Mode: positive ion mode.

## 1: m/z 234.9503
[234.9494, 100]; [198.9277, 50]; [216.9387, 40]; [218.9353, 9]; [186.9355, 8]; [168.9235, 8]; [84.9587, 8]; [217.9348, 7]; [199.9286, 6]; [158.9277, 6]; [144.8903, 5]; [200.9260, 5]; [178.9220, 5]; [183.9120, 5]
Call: Likely inorganic or metal-containing ion. (p = 0.80). Elutes at 98 s.

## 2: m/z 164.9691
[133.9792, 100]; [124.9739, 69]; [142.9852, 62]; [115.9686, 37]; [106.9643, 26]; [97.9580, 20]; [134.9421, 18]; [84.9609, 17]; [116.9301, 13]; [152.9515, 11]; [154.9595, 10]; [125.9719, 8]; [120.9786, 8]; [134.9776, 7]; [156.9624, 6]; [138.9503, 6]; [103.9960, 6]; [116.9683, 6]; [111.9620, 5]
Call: Likely inorganic or metal-containing ion. (p = 0.80). Elutes at 113 s.

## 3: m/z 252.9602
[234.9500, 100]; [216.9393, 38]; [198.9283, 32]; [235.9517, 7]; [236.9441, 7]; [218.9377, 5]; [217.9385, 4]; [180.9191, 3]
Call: Likely inorganic or metal-containing ion. (p = 0.80). Elutes at 114 s.

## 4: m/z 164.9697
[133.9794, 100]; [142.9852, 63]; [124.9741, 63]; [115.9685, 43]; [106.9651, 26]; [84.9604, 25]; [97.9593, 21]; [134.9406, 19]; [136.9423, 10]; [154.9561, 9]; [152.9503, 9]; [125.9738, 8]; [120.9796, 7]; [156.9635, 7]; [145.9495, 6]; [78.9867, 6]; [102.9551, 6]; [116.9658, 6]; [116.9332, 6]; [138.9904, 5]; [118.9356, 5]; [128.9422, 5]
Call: Likely inorganic or metal-containing ion. (p = 0.80). Elutes at 118 s.

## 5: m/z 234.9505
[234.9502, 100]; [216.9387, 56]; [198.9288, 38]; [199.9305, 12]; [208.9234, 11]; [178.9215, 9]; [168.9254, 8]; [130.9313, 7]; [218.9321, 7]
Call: Likely inorganic or metal-containing ion. (p = 0.80). Elutes at 127 s.

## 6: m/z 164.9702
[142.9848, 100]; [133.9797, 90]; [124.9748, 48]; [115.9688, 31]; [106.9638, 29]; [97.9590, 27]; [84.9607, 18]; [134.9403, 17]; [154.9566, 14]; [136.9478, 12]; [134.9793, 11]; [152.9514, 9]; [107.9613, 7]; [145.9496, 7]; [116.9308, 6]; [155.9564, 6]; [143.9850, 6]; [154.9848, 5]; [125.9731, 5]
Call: Likely inorganic or metal-containing ion. (p = 0.80). Elutes at 137 s.

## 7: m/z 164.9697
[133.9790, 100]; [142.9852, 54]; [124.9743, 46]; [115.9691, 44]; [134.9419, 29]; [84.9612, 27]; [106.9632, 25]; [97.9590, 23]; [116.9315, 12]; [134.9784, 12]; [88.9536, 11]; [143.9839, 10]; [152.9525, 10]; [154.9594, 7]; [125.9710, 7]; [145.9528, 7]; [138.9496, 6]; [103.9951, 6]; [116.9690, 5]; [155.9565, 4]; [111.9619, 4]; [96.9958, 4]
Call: Likely inorganic or metal-containing ion. (p = 0.80). Elutes at 143 s.

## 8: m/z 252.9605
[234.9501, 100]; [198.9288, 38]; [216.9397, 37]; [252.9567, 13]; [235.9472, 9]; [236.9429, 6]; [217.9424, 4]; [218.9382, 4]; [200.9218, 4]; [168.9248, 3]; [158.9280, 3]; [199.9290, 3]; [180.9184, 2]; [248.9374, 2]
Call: Likely inorganic or metal-containing ion. (p = 0.80). Elutes at 145 s.

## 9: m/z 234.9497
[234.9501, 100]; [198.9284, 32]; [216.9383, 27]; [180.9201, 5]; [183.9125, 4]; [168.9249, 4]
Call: Likely inorganic or metal-containing ion. (p = 0.80). Elutes at 160 s.

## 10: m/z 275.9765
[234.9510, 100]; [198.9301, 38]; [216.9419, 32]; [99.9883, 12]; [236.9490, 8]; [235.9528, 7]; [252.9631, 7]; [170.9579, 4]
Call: Likely inorganic or metal-containing ion. (p = 0.80). Elutes at 218 s.

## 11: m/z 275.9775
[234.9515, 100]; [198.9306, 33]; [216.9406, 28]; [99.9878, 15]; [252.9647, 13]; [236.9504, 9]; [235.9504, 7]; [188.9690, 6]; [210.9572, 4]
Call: Likely inorganic or metal-containing ion. (p = 0.80). Elutes at 248 s.

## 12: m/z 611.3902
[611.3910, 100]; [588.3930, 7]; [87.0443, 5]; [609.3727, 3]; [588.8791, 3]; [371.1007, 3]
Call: Likely siloxane background ion. This scan alone may not settle the call. (p = 0.93). Elutes at 540 s.

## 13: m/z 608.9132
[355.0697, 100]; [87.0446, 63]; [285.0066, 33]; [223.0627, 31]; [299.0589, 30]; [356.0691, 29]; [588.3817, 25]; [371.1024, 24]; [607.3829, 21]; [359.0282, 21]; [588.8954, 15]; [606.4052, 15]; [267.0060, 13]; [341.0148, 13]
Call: Likely siloxane background ion. (p = 0.95). Elutes at 543 s.

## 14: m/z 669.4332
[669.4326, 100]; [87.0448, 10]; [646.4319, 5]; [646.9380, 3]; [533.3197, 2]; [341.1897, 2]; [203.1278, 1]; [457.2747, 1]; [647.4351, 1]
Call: Tentative composition C40H61O8+. This scan alone may not settle the call. (p = 0.63). Elutes at 554 s.
Structure candidates for C40H60O8 [M+H]+, most likely first: C=C(C)C(=O)OC(COCC(CC)CCCC)COc1ccc2c(OCC(COCC(CC)CCCC)OC(=O)C(=C)C)cccc2c1: 6%; C=C(C)C(=O)OC(COCC(CC)CCCC)COc1ccc2cc(OCC(COCC(CC)CCCC)OC(=O)C(=C)C)ccc2c1: 4%; C=C(C)C(=O)OC(COCC(CC)CCCC)COc1ccc2ccc(OCC(COCC(CC)CCCC)OC(=O)C(=C)C)cc2c1: 4%; not listed: 86%
Peak formulas, by exact mass: 87.0448 = C4H7O2+; 203.1278 = C10H19O4+; 341.1897 = C25H25O+; 669.4326 = C40H61O8+ precursor

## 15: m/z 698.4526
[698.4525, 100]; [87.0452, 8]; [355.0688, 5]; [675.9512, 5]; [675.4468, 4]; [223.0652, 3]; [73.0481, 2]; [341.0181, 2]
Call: Likely siloxane background ion. This scan alone may not settle the call. (p = 0.93). Elutes at 557 s.

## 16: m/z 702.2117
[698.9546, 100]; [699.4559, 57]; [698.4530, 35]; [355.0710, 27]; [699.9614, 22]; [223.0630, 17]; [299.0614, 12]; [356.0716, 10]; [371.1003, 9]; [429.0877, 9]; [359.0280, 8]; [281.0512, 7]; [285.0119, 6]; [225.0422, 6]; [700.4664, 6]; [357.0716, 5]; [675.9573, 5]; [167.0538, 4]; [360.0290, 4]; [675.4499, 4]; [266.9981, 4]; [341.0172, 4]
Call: Likely siloxane background ion. This scan alone may not settle the call. (p = 0.90). Elutes at 560 s.

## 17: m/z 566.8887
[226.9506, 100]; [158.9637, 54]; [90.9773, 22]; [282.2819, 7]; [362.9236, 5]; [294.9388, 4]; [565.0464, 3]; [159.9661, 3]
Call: Likely inorganic or metal-containing ion. (p = 0.80). Elutes at 635 s.

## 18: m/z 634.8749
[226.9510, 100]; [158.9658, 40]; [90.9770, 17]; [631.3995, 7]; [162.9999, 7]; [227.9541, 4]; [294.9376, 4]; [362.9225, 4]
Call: Likely inorganic or metal-containing ion. (p = 0.80). Elutes at 637 s.

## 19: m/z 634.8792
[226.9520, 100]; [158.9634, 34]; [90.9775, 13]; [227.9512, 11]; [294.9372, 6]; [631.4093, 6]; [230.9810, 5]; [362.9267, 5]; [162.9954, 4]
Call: Likely inorganic or metal-containing ion. (p = 0.80). Elutes at 646 s.

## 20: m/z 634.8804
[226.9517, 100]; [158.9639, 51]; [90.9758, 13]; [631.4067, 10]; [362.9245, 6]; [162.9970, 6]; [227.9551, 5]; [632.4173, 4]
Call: Likely inorganic or metal-containing ion. (p = 0.80). Elutes at 648 s.

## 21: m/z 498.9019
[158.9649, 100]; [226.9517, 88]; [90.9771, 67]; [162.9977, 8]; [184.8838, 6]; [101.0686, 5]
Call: Reads as salt cluster ion (C7H3O10F6Na6+). (p = 0.96). Elutes at 657 s.

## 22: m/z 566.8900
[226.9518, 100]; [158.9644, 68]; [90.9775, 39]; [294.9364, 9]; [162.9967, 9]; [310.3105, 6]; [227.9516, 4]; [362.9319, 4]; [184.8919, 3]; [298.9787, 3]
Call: Likely inorganic or metal-containing ion. (p = 0.80). Elutes at 665 s.

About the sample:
Mass spectrometer: maXis
Study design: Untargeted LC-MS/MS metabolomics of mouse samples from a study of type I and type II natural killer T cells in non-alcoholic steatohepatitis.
Run details: run type: blank; method: C18 reversed-phase UHPLC, positive mode, maXis Impact
Dataset: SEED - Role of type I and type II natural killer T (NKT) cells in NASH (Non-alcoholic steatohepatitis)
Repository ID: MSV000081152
